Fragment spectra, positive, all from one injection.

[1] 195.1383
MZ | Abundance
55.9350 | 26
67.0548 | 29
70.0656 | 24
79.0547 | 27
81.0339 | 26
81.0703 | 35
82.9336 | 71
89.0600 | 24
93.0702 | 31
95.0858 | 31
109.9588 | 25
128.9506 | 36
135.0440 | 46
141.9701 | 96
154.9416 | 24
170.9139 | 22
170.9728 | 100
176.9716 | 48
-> Small ions: 95.0858 C7H11+, 93.0702 C7H9+, 89.0600 C4H9O2+, 81.0703 C6H9+, 81.0339 C5H5O+, 79.0547 C6H7+, 67.0548 C5H7+. No confident formula. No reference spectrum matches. Eluted at 6.9 min.

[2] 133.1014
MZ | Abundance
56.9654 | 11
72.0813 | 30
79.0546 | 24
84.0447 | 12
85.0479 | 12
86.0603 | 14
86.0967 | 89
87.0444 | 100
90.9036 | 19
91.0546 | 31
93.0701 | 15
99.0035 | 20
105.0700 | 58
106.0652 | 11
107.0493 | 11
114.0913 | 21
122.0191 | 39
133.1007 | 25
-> Mass differences fit C2H4 to 105.0700, C3H6 to 91.0546. Small ions: 105.0700 C8H9+, 93.0701 C7H9+, 91.0546 C7H7+, 79.0546 C6H7+. No confident formula. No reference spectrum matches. Eluted at 7.1 min.

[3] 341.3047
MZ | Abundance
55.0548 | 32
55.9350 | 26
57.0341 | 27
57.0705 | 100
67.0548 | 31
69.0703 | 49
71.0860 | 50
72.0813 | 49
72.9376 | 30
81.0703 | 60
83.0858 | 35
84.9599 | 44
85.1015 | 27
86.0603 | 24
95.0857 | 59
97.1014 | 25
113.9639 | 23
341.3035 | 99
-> Small ions: 97.1014 C7H13+, 95.0857 C7H11+, 86.0603 C4H8NO+, 85.1015 C6H13+, 83.0858 C6H11+, 81.0703 C6H9+, 72.0813 C4H10N+, 71.0860 C5H11+, 69.0703 C5H9+, 67.0548 C5H7+, 57.0705 C4H9+, 57.0341 C3H5O+, 55.0548 C4H7+. No confident formula. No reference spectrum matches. Eluted at 7.1 min.

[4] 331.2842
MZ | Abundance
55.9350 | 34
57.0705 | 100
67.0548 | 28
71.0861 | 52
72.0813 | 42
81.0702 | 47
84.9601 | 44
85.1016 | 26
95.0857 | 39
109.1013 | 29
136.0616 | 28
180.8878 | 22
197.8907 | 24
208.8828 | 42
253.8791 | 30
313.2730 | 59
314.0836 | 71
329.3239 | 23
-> Tentatively the lipid MG 16:0 (C19H38O4, [M+H]+). Eluted at 7.1 min.

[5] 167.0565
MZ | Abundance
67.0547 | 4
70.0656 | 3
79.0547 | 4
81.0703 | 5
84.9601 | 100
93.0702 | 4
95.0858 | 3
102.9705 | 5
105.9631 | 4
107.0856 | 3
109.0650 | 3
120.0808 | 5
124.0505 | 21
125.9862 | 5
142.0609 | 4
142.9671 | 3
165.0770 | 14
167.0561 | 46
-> Tentative composition C6H7N4O2+. This spectrum alone may not be enough to confirm it. Some main peaks are unassigned, so the spectrum may be mixed. Eluted at 7.2 min.

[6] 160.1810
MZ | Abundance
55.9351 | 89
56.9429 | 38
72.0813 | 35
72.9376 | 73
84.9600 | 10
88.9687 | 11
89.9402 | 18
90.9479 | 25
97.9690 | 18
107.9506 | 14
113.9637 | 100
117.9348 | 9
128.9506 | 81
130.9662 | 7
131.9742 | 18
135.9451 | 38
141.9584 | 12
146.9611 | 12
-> Tentative composition C8H22N3+. This spectrum alone may not be enough to confirm it. Some main peaks are unassigned, so the spectrum may be mixed. Eluted at 7.2 min.

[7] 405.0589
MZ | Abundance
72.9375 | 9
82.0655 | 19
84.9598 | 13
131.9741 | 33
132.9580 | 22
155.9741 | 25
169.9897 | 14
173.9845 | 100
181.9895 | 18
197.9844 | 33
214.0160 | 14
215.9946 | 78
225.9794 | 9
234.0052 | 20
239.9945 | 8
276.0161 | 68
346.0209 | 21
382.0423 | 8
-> Mass differences fit C5H7NO3 to 276.0161. Small ions: 82.0655 C5H8N+. No confident formula. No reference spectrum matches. Eluted at 7.2 min.

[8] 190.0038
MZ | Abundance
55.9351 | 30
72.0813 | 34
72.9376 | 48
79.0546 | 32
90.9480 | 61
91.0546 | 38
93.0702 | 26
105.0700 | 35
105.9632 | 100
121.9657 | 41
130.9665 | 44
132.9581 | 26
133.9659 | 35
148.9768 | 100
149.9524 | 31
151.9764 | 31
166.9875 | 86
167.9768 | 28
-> Reads as inorganic or metal-containing ion. Eluted at 7.4 min.

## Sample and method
Acquired on: Q Exactive Plus
Run details: run type: standard; method: C8 reverse phase, positive mode ddMS2, Q Exactive Plus
Data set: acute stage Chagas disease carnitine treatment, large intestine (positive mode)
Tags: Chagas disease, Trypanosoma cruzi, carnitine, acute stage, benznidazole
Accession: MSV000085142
